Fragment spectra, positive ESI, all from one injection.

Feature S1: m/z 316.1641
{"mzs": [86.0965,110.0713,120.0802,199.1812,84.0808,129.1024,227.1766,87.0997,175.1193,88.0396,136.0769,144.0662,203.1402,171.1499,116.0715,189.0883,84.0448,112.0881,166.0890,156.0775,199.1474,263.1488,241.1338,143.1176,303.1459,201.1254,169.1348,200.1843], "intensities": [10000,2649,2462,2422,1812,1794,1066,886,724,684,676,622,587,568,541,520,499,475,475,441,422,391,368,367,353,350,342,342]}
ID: Small ions: 171.1499 C9H19N2O+, 144.0662 C6H10NO3+, 136.0769 C8H10NO+, 120.0802 C8H10N+, 116.0715 C5H10NO2+, 110.0713 C5H8N3+, 88.0396 C3H6NO2+, 86.0965 C5H12N+, 84.0808 C5H10N+. Possible markers: 120.0802 (phenylalanine immonium), 110.0713 (histidine immonium), 86.0965 (leucine or isoleucine immonium). It comes off at 2.4 min.

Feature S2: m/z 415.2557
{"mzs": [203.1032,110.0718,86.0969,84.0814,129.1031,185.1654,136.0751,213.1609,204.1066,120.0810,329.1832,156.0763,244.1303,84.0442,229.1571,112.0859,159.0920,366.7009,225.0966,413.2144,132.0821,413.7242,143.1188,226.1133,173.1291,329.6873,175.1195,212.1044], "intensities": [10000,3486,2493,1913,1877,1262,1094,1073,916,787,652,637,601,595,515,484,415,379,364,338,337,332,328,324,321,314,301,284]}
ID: Ion formula probably C19H35N4O6+. This scan alone may not settle the call. Confidence 0.74. It comes off at 2.2 min.
Peak assignments: m/z 84.0442 C4H6NO+ | m/z 84.0814 C5H10N+ | m/z 86.0969 C5H12N+ | m/z 110.0718 C5H8N3+ | m/z 120.0810 C8H10N+ | m/z 129.1031 C6H13N2O+ | m/z 136.0751 C8H10NO+ | m/z 156.0763 C6H10N3O2+ | m/z 159.0920 C10H11N2+ | m/z 185.1654 C10H21N2O+ | m/z 203.1032 C8H15N2O4+ | m/z 213.1609 C11H21N2O2+ | m/z 244.1303 C10H18N3O4+ (loss of C9H17NO2) | m/z 329.1832 C14H25N4O5+ (loss of C5H10O)

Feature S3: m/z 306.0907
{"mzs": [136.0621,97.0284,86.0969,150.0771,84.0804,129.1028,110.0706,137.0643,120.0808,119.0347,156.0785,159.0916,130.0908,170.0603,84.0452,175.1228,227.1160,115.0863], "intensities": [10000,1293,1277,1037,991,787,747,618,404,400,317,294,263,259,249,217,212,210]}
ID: Small ions: 86.0969 C5H12N+, 84.0804 C5H10N+. It comes off at 2.2 min.

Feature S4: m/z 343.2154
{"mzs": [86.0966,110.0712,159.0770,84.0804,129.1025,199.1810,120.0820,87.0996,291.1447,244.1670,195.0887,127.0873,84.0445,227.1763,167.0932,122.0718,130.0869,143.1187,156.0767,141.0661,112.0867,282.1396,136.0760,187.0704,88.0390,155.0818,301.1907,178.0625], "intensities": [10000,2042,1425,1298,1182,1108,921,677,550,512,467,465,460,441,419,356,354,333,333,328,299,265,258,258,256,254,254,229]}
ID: Small ions: 120.0820 C8H10N+, 110.0712 C5H8N3+, 86.0966 C5H12N+, 84.0804 C5H10N+. Possible markers: 110.0712 (histidine immonium), 86.0966 (leucine or isoleucine immonium). It comes off at 2.4 min.

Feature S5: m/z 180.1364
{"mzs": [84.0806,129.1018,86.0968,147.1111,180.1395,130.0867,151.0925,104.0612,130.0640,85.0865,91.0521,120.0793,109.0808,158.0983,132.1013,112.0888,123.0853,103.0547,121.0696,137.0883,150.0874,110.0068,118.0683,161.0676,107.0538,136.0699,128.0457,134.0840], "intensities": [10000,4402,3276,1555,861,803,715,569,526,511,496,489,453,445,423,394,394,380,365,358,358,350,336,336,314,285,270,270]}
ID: Small ions: 86.0968 C5H12N+, 84.0806 C5H10N+. Possible markers: 86.0968 (leucine or isoleucine immonium), 84.0806 (lysine or pipecolate immonium). It comes off at 2.3 min.

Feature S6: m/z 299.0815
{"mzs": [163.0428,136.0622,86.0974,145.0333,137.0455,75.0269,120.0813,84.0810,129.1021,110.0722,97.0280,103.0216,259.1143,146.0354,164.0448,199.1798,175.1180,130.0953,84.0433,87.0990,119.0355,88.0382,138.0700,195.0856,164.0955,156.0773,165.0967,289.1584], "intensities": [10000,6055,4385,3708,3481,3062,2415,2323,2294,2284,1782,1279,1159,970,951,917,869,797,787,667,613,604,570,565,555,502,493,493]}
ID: Likely 5'-Methylthioinosine, CSCC1OC(n2cnc3c(=O)[nH]cnc32)C(O)C1O (C11H14N4O4S, [M+H]+). Confidence 0.72. It comes off at 2.1 min.
Candidates for C11H14N4O4S [M+H]+, with the chance of each: 5'-Methylthioinosine, CSCC1OC(n2cnc3c(=O)[nH]cnc32)C(O)C1O (72%) | other (28%)
Peak assignments: m/z 75.0269 C3H7S+ | m/z 84.0810 C5H10N+ | m/z 86.0974 C5H12N+ | m/z 97.0280 C5H5O2+ | m/z 103.0216 C4H7OS+ (loss of C7H8N4O3) | m/z 110.0722 C5H8N3+ (loss of C6H7NO4S) | m/z 119.0355 C5H3N4+ (loss of C6H12O4S) | m/z 120.0813 C8H10N+ (loss of C3H5N3O4S) | m/z 137.0455 C5H5N4O+ (*n1cnc2c(=O)[nH]cnc21) | m/z 156.0773 C6H10N3O2+ (loss of C5H5NO2S) | m/z 163.0428 C6H11O3S+ (*C1OC(CSC)C(O)C1O)

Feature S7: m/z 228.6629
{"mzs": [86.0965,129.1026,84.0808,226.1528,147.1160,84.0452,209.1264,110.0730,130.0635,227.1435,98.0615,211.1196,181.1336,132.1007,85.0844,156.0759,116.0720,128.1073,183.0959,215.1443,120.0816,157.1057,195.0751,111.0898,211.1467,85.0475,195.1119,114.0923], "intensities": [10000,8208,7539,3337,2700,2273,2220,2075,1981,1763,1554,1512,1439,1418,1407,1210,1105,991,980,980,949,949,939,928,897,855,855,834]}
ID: No confident match or formula. It comes off at 2.2 min.

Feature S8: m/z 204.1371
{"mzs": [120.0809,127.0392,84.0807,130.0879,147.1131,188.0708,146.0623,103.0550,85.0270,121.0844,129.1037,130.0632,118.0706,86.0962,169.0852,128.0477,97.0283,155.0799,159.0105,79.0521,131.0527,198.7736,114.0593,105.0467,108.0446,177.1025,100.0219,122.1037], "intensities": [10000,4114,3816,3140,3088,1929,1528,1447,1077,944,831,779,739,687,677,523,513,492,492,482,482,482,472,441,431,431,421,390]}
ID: Small ions: 120.0809 C8H10N+, 103.0550 C8H7+, 86.0962 C5H12N+, 84.0807 C5H10N+. Possible markers: 120.0809 (phenylalanine immonium), 84.0807 (lysine or pipecolate immonium). It comes off at 2.1 min.

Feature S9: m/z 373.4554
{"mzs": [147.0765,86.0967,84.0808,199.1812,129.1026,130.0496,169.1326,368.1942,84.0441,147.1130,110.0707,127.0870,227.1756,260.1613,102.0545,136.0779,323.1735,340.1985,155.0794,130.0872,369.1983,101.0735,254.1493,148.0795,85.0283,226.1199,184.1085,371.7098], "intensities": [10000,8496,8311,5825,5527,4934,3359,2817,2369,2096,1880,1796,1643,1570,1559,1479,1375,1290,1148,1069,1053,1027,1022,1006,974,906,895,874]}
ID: Small ions: 147.1130 C6H15N2O2+, 147.0765 C5H11N2O3+, 130.0872 C6H12NO2+, 130.0496 C5H8NO3+, 110.0707 C5H8N3+, 102.0545 C4H8NO2+, 86.0967 C5H12N+, 85.0283 C4H5O2+, 84.0808 C5H10N+, 84.0441 C4H6NO+. Possible markers: 110.0707 (histidine immonium), 86.0967 (leucine or isoleucine immonium), 84.0808 (lysine or pipecolate immonium). It comes off at 2.2 min.

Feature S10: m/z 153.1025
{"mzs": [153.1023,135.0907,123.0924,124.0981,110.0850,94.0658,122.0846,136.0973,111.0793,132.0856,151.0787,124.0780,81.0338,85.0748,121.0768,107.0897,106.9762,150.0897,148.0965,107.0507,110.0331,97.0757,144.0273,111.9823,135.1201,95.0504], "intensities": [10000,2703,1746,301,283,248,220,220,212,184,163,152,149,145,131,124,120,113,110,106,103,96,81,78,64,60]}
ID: Composition C8H13N2O+; not identified further. This scan alone may not settle the call. It comes off at 2.1 min.

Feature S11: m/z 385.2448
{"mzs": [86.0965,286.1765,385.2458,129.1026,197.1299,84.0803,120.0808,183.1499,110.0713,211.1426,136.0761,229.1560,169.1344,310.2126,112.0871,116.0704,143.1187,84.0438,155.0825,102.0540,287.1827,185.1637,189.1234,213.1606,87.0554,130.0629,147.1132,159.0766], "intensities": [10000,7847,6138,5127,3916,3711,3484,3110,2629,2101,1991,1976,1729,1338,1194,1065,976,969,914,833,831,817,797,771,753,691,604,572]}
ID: C18H33N4O5+; most likely C18H32N4O5 as [M+H]+. No structure assigned. Confidence 0.87. It comes off at 2.4 min.
Peak assignments: m/z 84.0438 C4H6NO+ | m/z 84.0803 C5H10N+ | m/z 86.0965 C5H12N+ | m/z 87.0554 C3H7N2O+ | m/z 110.0713 C5H8N3+ | m/z 112.0871 C5H10N3+ | m/z 116.0704 C5H10NO2+ | m/z 120.0808 C8H10N+ | m/z 129.1026 C6H13N2O+ | m/z 136.0761 C8H10NO+ | m/z 143.1187 C7H15N2O+ | m/z 147.1132 C6H15N2O2+ | m/z 155.0825 C7H11N2O2+ | m/z 159.0766 C6H11N2O3+ | m/z 169.1344 C9H17N2O+ | m/z 183.1499 C10H19N2O+ | m/z 189.1234 C8H17N2O3+ (loss of C10H16N2O2) | m/z 197.1299 C10H17N2O2+ (loss of C8H16N2O3) | m/z 213.1606 C11H21N2O2+ (loss of C7H12N2O3) | m/z 229.1560 C11H21N2O3+ (loss of C7H12N2O2) | m/z 286.1765 C13H24N3O4+ (loss of C5H9NO) | m/z 310.2126 C16H28N3O3+ (loss of C2H5NO2) | m/z 385.2458 C18H33N4O5+ precursor

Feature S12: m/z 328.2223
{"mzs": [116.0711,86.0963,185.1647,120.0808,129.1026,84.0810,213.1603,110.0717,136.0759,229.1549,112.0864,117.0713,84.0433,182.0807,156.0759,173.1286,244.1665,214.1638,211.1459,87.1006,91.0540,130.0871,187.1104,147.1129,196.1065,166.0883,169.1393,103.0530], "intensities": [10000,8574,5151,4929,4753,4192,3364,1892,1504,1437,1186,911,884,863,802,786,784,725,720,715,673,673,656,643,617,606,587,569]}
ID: [M+H]+ of C16H29N3O4; a weak lead is Ile-Val-Pro, CCC(C)C(N)C(=O)NC(C(=O)N1CCCC1C(=O)O)C(C)C or something close to it. Confidence 0.50. It comes off at 2.4 min.
Candidates for C16H29N3O4 [M+H]+, with the chance of each: Val-Leu-Pro, CC(C)CC(NC(=O)C(N)C(C)C)C(=O)N1CCCC1C(=O)O (4%) | Leu-Val-Pro, CC(C)CC(N)C(=O)NC(C(=O)N1CCCC1C(=O)O)C(C)C (4%) | Val-Ile-Pro, CCC(C)C(NC(=O)C(N)C(C)C)C(=O)N1CCCC1C(=O)O (3%) | Ile-Val-Pro, CCC(C)C(N)C(=O)NC(C(=O)N1CCCC1C(=O)O)C(C)C (3%) | other (86%)
Peak assignments: m/z 84.0810 C5H10N+ | m/z 86.0963 C5H12N+ | m/z 91.0540 C7H7+ | m/z 110.0717 C5H8N3+ | m/z 112.0864 C5H10N3+ | m/z 116.0711 C5H10NO2+ | m/z 120.0808 C8H10N+ | m/z 129.1026 C6H13N2O+ (loss of C10H17NO3) | m/z 130.0871 C6H12NO2+ (loss of C10H18N2O2) | m/z 136.0759 C8H10NO+ (loss of C8H20N2O3) | m/z 147.1129 C6H15N2O2+ (loss of C10H15NO2) | m/z 173.1286 C8H17N2O2+ (loss of C8H13NO2) | m/z 182.0807 C9H12NO3+ (loss of C7H18N2O) | m/z 185.1647 C10H21N2O+ (loss of C6H9NO3) | m/z 211.1459 C11H19N2O2+ (loss of C5H11NO2) | m/z 213.1603 C11H21N2O2+ (loss of C5H9NO2) | m/z 229.1549 C11H21N2O3+ (loss of C5H9NO) | m/z 244.1665 C11H22N3O3+ (loss of C5H8O)

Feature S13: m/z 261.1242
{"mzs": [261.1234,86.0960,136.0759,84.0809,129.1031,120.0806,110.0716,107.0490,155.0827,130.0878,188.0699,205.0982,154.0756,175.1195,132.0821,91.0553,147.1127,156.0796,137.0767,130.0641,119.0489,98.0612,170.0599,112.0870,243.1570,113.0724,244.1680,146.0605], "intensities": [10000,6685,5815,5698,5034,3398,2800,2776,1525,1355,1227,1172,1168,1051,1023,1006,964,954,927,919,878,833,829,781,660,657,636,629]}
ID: [M+H]+ of C14H16N2O3; a weak lead is cyclo(tyrosyl-prolyl), O=C1NC(Cc2ccc(O)cc2)C(=O)N2CCCC12 or something close to it. Likely class: Carboxylic acids and derivatives. Confidence 0.66. It comes off at 2.3 min.
Candidates for C14H16N2O3 [M+H]+, with the chance of each: cyclo(tyrosyl-prolyl), O=C1NC(Cc2ccc(O)cc2)C(=O)N2CCCC12 (66%) | other (34%)
Peak assignments: m/z 84.0809 C5H10N+ (loss of C9H7NO3) | m/z 86.0960 C5H12N+ (loss of C9H5NO3) | m/z 91.0553 C7H7+ (loss of C7H10N2O3) | m/z 98.0612 C5H8NO+ (loss of C9H9NO2) | m/z 107.0490 C7H7O+ (loss of C7H10N2O2) | m/z 119.0489 C8H7O+ (loss of C6H10N2O2) | m/z 120.0806 C8H10N+ (loss of C6H7NO3) | m/z 129.1031 C6H13N2O+ (loss of C8H4O2) | m/z 136.0759 C8H10NO+ (loss of C6H7NO2) | m/z 146.0605 C9H8NO+ (loss of C5H9NO2) | m/z 155.0827 C7H11N2O2+ (loss of C7H6O) | m/z 170.0599 C11H8NO+ (loss of C3H9NO2) | m/z 188.0699 C11H10NO2+ (loss of C3H7NO) | m/z 205.0982 C11H13N2O2+ (loss of C3H4O) | m/z 261.1234 C14H17N2O3+ precursor

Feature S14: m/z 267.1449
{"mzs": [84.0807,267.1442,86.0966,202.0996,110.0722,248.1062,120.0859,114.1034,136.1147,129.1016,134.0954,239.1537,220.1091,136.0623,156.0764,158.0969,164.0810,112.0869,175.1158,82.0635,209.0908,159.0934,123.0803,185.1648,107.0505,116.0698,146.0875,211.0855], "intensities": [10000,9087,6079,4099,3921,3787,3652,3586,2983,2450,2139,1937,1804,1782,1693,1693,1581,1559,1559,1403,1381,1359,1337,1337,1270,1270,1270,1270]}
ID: Ion formula probably C12H19N4O3+. This scan alone may not settle the call. Confidence 0.74. It comes off at 2.1 min.
Peak assignments: m/z 84.0807 C5H10N+ (loss of C7H9N3O3) | m/z 86.0966 C5H12N+ (loss of C7H7N3O3) | m/z 110.0722 C5H8N3+ (loss of C7H11NO3) | m/z 112.0869 C5H10N3+ (loss of C7H9NO3) | m/z 114.1034 C5H12N3+ (loss of C7H7NO3) | m/z 123.0803 C8H11O+ (loss of C4H8N4O2) | m/z 129.1016 C6H13N2O+ (loss of C6H6N2O2) | m/z 156.0764 C6H10N3O2+ (loss of C6H9NO) | m/z 158.0969 C11H12N+ (loss of CH7N3O3) | m/z 220.1091 C11H14N3O2+ (loss of CH5NO) | m/z 267.1442 C12H19N4O3+ precursor

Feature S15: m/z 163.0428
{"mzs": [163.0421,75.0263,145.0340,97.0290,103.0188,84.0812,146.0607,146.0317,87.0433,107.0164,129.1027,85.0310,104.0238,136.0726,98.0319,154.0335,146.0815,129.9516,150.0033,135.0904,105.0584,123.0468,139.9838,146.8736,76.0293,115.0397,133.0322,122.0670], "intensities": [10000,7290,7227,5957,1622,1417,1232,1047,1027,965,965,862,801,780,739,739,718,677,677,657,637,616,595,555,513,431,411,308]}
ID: Small ions: 115.0397 C5H7O3+, 87.0433 C4H7O2+. It comes off at 2.3 min.

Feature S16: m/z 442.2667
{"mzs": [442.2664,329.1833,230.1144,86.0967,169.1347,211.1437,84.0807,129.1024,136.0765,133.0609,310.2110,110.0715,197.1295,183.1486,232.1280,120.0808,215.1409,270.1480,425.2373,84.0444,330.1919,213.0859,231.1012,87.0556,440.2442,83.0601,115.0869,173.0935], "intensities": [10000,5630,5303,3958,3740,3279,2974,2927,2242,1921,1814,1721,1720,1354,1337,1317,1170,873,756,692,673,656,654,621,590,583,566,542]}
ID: C20H36N5O6+; most likely C20H35N5O6 as [M+H]+. No structure assigned. Confidence 0.79. It comes off at 2.3 min.
Peak assignments: m/z 83.0601 C4H7N2+ | m/z 84.0444 C4H6NO+ | m/z 84.0807 C5H10N+ | m/z 86.0967 C5H12N+ | m/z 87.0556 C3H7N2O+ | m/z 110.0715 C5H8N3+ | m/z 115.0869 C5H11N2O+ | m/z 120.0808 C8H10N+ | m/z 129.1024 C6H13N2O+ | m/z 133.0609 C4H9N2O3+ | m/z 136.0765 C8H10NO+ | m/z 169.1347 C9H17N2O+ | m/z 183.1486 C10H19N2O+ | m/z 197.1295 C10H17N2O2+ | m/z 211.1437 C11H19N2O2+ | m/z 213.0859 C7H11N5O3+• | m/z 215.1409 C13H17N3+• | m/z 230.1144 C9H16N3O4+ | m/z 231.1012 C14H15O3+ | m/z 270.1480 C17H20NO2+ (loss of C3H16N4O4) | m/z 329.1833 C14H25N4O5+ (loss of C6H11NO) | m/z 442.2664 C20H36N5O6+ precursor

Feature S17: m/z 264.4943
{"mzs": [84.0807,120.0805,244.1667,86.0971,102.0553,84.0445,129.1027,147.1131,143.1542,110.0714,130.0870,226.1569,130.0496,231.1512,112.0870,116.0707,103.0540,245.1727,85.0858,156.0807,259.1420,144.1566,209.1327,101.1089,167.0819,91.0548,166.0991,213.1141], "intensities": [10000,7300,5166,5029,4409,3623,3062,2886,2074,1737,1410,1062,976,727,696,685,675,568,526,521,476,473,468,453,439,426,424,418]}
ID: Unassigned. It comes off at 2.2 min.

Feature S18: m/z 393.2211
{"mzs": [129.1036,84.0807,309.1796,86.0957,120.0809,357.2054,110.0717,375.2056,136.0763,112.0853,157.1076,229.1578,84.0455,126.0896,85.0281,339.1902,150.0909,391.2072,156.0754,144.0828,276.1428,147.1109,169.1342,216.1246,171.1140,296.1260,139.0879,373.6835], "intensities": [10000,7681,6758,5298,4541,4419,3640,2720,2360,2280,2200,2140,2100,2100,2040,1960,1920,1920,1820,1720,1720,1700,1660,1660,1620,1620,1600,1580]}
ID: Losses from the precursor: 3 H2O to 339.1902. Small ions: 169.1342 C9H17N2O+, 136.0763 C8H10NO+, 120.0809 C8H10N+, 86.0957 C5H12N+, 85.0281 C4H5O2+, 84.0807 C5H10N+, 84.0455 C4H6NO+. Possible markers: 136.0763 (tyrosine immonium), 120.0809 (phenylalanine immonium), 86.0957 (leucine or isoleucine immonium). It comes off at 2.1 min.

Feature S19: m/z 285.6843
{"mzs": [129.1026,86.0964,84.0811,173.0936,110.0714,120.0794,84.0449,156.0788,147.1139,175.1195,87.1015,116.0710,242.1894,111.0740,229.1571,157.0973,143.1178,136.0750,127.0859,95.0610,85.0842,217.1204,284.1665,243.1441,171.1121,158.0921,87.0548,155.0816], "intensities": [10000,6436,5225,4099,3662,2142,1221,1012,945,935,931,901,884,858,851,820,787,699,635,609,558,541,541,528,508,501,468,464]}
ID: Small ions: 84.0811 C5H10N+, 84.0449 C4H6NO+. Possible markers: 84.0811 (lysine or pipecolate immonium). It comes off at 2.2 min.

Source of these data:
Source: Eggerthella lenta
MS platform: maXis
Study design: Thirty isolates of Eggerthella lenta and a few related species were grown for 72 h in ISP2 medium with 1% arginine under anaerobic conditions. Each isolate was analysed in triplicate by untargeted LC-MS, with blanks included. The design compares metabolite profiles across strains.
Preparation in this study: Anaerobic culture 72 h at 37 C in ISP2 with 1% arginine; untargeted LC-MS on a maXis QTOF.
Method: maXis
Time: 72 h
Setting: anaerobic, 37 C
Strain: MR1n12
Medium: ISP2 with 1% arginine
Study: UCSF E lenta cultures of 30 isolates
Repository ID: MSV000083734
